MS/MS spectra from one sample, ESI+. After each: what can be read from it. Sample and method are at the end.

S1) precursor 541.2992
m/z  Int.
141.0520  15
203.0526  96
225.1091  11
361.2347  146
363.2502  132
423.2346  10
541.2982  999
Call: C26H46NaO10+; most likely C26H46O10 as [M+Na]+. No structure assigned. Eluted at 4.8 min.
Fragment ions: 541.2982: C26H46NaO10+ (precursor); 423.2346: C21H36NaO7+; 363.2502: C20H36NaO4+; 361.2347: C20H34NaO4+; 225.1091: C10H18NaO4+; 203.0526: C6H12NaO6+; 141.0520: C5H10NaO3+

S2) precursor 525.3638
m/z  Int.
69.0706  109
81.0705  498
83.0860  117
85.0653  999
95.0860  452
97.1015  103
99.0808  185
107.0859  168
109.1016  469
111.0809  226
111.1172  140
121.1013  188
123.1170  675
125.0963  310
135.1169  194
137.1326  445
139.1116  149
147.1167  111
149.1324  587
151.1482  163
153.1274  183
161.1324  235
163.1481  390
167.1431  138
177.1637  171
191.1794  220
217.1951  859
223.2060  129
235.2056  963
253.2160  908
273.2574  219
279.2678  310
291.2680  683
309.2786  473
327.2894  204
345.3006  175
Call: Tentative composition C26H53O10+. This scan alone may not settle the call. Eluted at 4.8 min.
Fragment ions: 345.3006: C20H41O4+; 327.2894: C20H39O3+; 279.2678: C19H35O+; 273.2574: C20H33+; 253.2160: C16H29O2+; 235.2056: C16H27O+; 223.2060: C15H27O+; 217.1951: C16H25+; 191.1794: C14H23+; 177.1637: C13H21+; 167.1431: C11H19O+; 163.1481: C12H19+; 161.1324: C12H17+; 153.1274: C10H17O+; 151.1482: C11H19+; 149.1324: C11H17+; 147.1167: C11H15+; 139.1116: C9H15O+; 137.1326: C10H17+; 135.1169: C10H15+; 125.0963: C8H13O+; 123.1170: C9H15+; 121.1013: C9H13+; 111.1172: C8H15+; 111.0809: C7H11O+; 109.1016: C8H13+; 107.0859: C8H11+; 99.0808: C6H11O+; 97.1015: C7H13+; 95.0860: C7H11+; 85.0653: C5H9O+; 83.0860: C6H11+; 81.0705: C6H9+; 69.0706: C5H9+

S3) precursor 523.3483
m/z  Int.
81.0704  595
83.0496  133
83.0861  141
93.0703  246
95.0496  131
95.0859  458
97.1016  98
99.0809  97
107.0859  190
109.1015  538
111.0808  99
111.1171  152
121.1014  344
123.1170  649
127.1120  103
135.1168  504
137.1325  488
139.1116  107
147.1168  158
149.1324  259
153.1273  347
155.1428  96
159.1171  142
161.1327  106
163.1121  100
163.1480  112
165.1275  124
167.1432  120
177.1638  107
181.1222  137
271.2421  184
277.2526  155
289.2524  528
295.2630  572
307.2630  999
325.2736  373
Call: Low-mass fragments fit 167.1432 C11H19O+, 163.1480 C12H19+, 163.1121 C11H15O+, 161.1327 C12H17+, 159.1171 C12H15+, 149.1324 C11H17+, 147.1168 C11H15+, 137.1325 C10H17+, 135.1168 C10H15+, 127.1120 C8H15O+, 123.1170 C9H15+, 121.1014 C9H13+, 111.1171 C8H15+, 111.0808 C7H11O+, 109.1015 C8H13+, 107.0859 C8H11+, 99.0809 C6H11O+, 97.1016 C7H13+, 95.0859 C7H11+, 95.0496 C6H7O+, 93.0703 C7H9+, 83.0861 C6H11+, 83.0496 C5H7O+, 81.0704 C6H9+. Tentative formulas, best first: C27H47N4O6+ 0.19. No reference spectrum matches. Eluted at 4.9 min.

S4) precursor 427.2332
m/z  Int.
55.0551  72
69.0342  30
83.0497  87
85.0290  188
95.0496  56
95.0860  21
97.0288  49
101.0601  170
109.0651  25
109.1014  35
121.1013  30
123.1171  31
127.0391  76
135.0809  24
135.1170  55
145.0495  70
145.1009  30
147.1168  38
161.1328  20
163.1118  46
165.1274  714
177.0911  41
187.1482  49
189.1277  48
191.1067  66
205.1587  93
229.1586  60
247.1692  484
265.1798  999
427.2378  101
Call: C22H35O8+; most likely C22H34O8 as [M+H]+. No structure assigned. Eluted at 4.9 min.
Fragment ions: 427.2378: C22H35O8+ (precursor); 265.1798: C16H25O3+; 247.1692: C16H23O2+; 229.1586: C16H21O+; 205.1587: C14H21O+; 191.1067: C12H15O2+; 189.1277: C13H17O+; 187.1482: C14H19+; 177.0911: C11H13O2+; 165.1274: C11H17O+; 163.1118: C11H15O+; 145.0495: C6H9O4+; 135.1170: C10H15+; 127.0391: C6H7O3+; 101.0601: C5H9O2+; 97.0288: C5H5O2+; 95.0496: C6H7O+; 85.0290: C4H5O2+; 83.0497: C5H7O+; 55.0551: C4H7+

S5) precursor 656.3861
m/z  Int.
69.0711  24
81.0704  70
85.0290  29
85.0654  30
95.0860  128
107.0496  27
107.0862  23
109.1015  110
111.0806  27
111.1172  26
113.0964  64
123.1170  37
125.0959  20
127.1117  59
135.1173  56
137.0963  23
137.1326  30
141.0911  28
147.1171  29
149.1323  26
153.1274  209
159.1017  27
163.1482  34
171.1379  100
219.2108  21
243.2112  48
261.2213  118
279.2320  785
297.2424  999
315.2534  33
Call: Tentative composition C30H58NO14+. Eluted at 5.0 min.
Fragment ions: 297.2424: C18H33O3+; 279.2320: C18H31O2+; 261.2213: C18H29O+; 243.2112: C18H27+; 171.1379: C10H19O2+; 153.1274: C10H17O+; 135.1173: C10H15+; 127.1117: C8H15O+; 113.0964: C7H13O+; 109.1015: C8H13+; 95.0860: C7H11+; 81.0704: C6H9+

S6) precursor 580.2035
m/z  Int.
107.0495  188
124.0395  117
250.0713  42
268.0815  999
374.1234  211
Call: Tentative composition C27H34NO13+. Another ion of the same compound would help confirm this. Eluted at 5.0 min.
Fragment ions: 374.1234: C19H20NO7+; 268.0815: C12H14NO6+; 250.0713: C12H12NO5+; 124.0395: C6H6NO2+; 107.0495: C7H7O+

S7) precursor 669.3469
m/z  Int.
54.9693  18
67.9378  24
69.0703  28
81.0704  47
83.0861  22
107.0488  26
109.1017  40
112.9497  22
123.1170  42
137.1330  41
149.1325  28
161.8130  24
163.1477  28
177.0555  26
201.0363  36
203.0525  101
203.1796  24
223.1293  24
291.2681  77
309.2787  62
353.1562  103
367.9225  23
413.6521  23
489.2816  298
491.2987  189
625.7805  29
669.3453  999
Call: Tentative composition C32H54NaO13+. Eluted at 5.1 min.
Fragment ions: 669.3453: C32H54NaO13+ (precursor); 489.2816: C26H42NaO7+; 353.1562: C16H26NaO7+; 309.2787: C20H37O2+; 291.2681: C20H35O+; 203.1796: C15H23+; 203.0525: C6H12NaO6+; 201.0363: C6H10NaO6+; 177.0555: C10H9O3+; 163.1477: C12H19+; 149.1325: C11H17+; 137.1330: C10H17+; 123.1170: C9H15+; 109.1017: C8H13+; 107.0488: C7H7O+; 83.0861: C6H11+; 81.0704: C6H9+; 69.0703: C5H9+

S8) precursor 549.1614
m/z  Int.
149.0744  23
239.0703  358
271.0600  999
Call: Tentative composition C26H29O13+. Eluted at 5.2 min.
Ranked candidates for C26H28O13 [M+H]+: 0.26 CC1OC(Oc2cc(O)c3c(=O)cc(-c4ccc(O)cc4)oc3c2)C(O)C(O)C1OC1OCC(O)C(O)C1O; 0.13 O=c1cc(-c2ccc(O)cc2)oc2cc(OC3OC(CO)C(C4OCC(O)(CO)C4O)C(O)C3O)cc(O)c12; 0.05 CC1OC(Oc2ccc3c(=O)c(OC4OCC(O)(CO)C4O)c(-c4ccc(O)cc4)oc3c2)C(O)C(O)C1O; 0.56 none of these
Fragment ions: 271.0600: C15H11O5+; 239.0703: C15H11O3+

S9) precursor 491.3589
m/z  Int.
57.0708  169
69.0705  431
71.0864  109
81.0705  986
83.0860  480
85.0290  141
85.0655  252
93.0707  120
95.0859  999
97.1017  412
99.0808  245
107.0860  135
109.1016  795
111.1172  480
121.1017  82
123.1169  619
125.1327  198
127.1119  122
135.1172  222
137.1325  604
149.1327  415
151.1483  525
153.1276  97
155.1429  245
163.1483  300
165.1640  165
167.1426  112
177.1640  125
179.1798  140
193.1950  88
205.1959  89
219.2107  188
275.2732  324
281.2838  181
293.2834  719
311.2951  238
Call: Precursor loses C6H12O6 to 311.2951. Low-mass fragments fit 165.1640 C12H21+, 163.1483 C12H19+, 153.1276 C10H17O+, 151.1483 C11H19+, 149.1327 C11H17+, 137.1325 C10H17+, 135.1172 C10H15+, 127.1119 C8H15O+, 125.1327 C9H17+, 123.1169 C9H15+, 121.1017 C9H13+, 111.1172 C8H15+, 109.1016 C8H13+, 107.0860 C8H11+, 99.0808 C6H11O+, 97.1017 C7H13+, 95.0859 C7H11+, 93.0707 C7H9+, 85.0655 C5H9O+, 85.0290 C4H5O2+, 83.0860 C6H11+, 81.0705 C6H9+, 71.0864 C5H11+, 69.0705 C5H9+, 57.0708 C4H9+. Tentative formulas, best first: C26H51O8+ 0.48; C27H47N4O4+ 0.16. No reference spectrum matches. Eluted at 5.2 min.

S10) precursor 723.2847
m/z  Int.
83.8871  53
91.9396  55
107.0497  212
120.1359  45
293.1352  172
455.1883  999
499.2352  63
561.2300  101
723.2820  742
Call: Precursor loses C6H10O5 to 561.2300. Low-mass fragments fit 107.0497 C7H7O+. Tentative formulas, best first: C33H48NaO16+ 0.38. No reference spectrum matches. Eluted at 5.2 min.

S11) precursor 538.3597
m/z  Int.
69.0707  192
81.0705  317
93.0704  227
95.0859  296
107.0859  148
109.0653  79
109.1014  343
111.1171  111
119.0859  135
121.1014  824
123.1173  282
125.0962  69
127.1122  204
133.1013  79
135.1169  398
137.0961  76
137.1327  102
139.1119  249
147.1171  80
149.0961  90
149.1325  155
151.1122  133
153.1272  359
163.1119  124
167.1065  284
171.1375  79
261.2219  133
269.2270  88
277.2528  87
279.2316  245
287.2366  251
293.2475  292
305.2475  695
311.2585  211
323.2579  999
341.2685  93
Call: Low-mass fragments fit 163.1119 C11H15O+, 151.1122 C10H15O+, 149.1325 C11H17+, 147.1171 C11H15+, 139.1119 C9H15O+, 137.1327 C10H17+, 135.1169 C10H15+, 133.1013 C10H13+, 127.1122 C8H15O+, 125.0962 C8H13O+, 123.1173 C9H15+, 121.1014 C9H13+, 119.0859 C9H11+, 111.1171 C8H15+, 109.1014 C8H13+, 109.0653 C7H9O+, 107.0859 C8H11+, 95.0859 C7H11+, 93.0704 C7H9+, 81.0705 C6H9+, 69.0707 C5H9+. No confident formula. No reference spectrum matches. Eluted at 5.3 min.

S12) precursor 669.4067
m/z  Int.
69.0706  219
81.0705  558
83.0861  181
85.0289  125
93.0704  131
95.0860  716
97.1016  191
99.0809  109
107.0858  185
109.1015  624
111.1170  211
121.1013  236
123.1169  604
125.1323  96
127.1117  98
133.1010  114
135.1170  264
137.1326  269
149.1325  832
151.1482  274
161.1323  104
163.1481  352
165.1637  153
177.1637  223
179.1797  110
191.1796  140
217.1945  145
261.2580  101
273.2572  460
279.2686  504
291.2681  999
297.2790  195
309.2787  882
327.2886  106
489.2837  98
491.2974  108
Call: C32H61O14+; most likely C32H60O14 as [M+H]+. No structure assigned. Eluted at 5.3 min.
Fragment ions: 327.2886: C20H39O3+; 309.2787: C20H37O2+; 297.2790: C19H37O2+; 291.2681: C20H35O+; 279.2686: C19H35O+; 273.2572: C20H33+; 261.2580: C19H33+; 217.1945: C16H25+; 191.1796: C14H23+; 179.1797: C13H23+; 177.1637: C13H21+; 165.1637: C12H21+; 163.1481: C12H19+; 161.1323: C12H17+; 151.1482: C11H19+; 149.1325: C11H17+; 137.1326: C10H17+; 135.1170: C10H15+; 133.1010: C10H13+; 127.1117: C8H15O+; 125.1323: C9H17+; 123.1169: C9H15+; 121.1013: C9H13+; 111.1170: C8H15+; 109.1015: C8H13+; 107.0858: C8H11+; 99.0809: C6H11O+; 97.1016: C7H13+; 95.0860: C7H11+; 93.0704: C7H9+; 85.0289: C4H5O2+; 83.0861: C6H11+; 81.0705: C6H9+; 69.0706: C5H9+

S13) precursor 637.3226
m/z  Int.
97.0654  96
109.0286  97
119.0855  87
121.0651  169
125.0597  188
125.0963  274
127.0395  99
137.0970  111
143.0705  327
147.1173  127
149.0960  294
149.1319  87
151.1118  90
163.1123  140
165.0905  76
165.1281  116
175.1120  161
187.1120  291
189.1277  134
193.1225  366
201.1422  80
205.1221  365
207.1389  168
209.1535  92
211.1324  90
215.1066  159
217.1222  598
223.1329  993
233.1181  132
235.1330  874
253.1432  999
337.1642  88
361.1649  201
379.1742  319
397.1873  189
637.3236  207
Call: Tentative formulas, best first: C33H49O12+ 0.68. Top candidate: [M+H]+ of C33H48O12. Assuming C33H49O12+: peaks explained: 397.1873 C20H29O8+, 379.1742 C20H27O7+, 361.1649 C20H25O6+, 337.1642 C18H25O6+, 253.1432 C14H21O4+, 235.1330 C14H19O3+, 233.1181 C14H17O3+, 223.1329 C13H19O3+, 217.1222 C14H17O2+, 215.1066 C14H15O2+, 211.1324 C12H19O3+, 209.1535 C13H21O2+, 207.1389 C13H19O2+, 205.1221 C13H17O2+, 193.1225 C12H17O2+, 189.1277 C13H17O+, 187.1120 C13H15O+, 175.1120 C12H15O+, 165.1281 C11H17O+, 165.0905 C10H13O2+, 163.1123 C11H15O+, 151.1118 C10H15O+, 149.1319 C11H17+, 149.0960 C10H13O+, 147.1173 C11H15+, 143.0705 C7H11O3+, 137.0970 C9H13O+, 127.0395 C6H7O3+, 125.0963 C8H13O+, 125.0597 C7H9O2+, 121.0651 C8H9O+, 119.0855 C9H11+, 109.0286 C6H5O2+, 97.0654 C6H9O+. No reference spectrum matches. Eluted at 5.3 min.

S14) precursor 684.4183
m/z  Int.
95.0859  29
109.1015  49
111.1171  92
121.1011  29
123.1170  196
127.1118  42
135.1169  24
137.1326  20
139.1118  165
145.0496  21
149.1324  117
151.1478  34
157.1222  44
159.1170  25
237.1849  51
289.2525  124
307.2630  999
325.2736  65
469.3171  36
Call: Tentative composition C32H62NO14+. Eluted at 5.3 min.
Fragment ions: 325.2736: C20H37O3+; 307.2630: C20H35O2+; 289.2525: C20H33O+; 237.1849: C15H25O2+; 157.1222: C9H17O2+; 149.1324: C11H17+; 139.1118: C9H15O+; 127.1118: C8H15O+; 123.1170: C9H15+; 111.1171: C8H15+; 109.1015: C8H13+

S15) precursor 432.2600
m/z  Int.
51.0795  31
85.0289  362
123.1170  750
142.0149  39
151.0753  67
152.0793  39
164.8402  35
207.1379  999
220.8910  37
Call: C21H38NO8+; most likely C21H34O8 as [M+NH4]+. No structure assigned. This scan alone may not settle the call. Eluted at 5.4 min.
Fragment ions: 207.1379: C13H19O2+; 151.0753: C9H11O2+; 123.1170: C9H15+; 85.0289: C4H5O2+

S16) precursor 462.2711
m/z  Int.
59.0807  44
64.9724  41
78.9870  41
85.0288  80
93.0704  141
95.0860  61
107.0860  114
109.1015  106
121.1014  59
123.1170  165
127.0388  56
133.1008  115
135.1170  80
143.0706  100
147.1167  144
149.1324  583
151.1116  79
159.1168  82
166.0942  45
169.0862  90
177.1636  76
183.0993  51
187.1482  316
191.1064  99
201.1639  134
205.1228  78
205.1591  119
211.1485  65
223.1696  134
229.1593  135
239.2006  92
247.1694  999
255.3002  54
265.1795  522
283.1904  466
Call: C22H40NO9+; most likely C22H36O9 as [M+NH4]+. No structure assigned. Eluted at 5.4 min.
Fragment ions: 283.1904: C16H27O4+; 265.1795: C16H25O3+; 247.1694: C16H23O2+; 239.2006: C15H27O2+; 229.1593: C16H21O+; 223.1696: C14H23O2+; 211.1485: C16H19+; 205.1591: C14H21O+; 205.1228: C13H17O2+; 201.1639: C15H21+; 191.1064: C12H15O2+; 187.1482: C14H19+; 177.1636: C13H21+; 169.0862: C9H13O3+; 159.1168: C12H15+; 151.1116: C10H15O+; 149.1324: C11H17+; 147.1167: C11H15+; 143.0706: C7H11O3+; 135.1170: C10H15+; 133.1008: C10H13+; 127.0388: C6H7O3+; 123.1170: C9H15+; 121.1014: C9H13+; 109.1015: C8H13+; 107.0860: C8H11+; 95.0860: C7H11+; 93.0704: C7H9+; 85.0288: C4H5O2+

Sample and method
Organism or sample type: Vanilla planifolia
MS platform: Orbitrap Fusion
Setting: botanical garden, adult live plants
Material: leaf
Study: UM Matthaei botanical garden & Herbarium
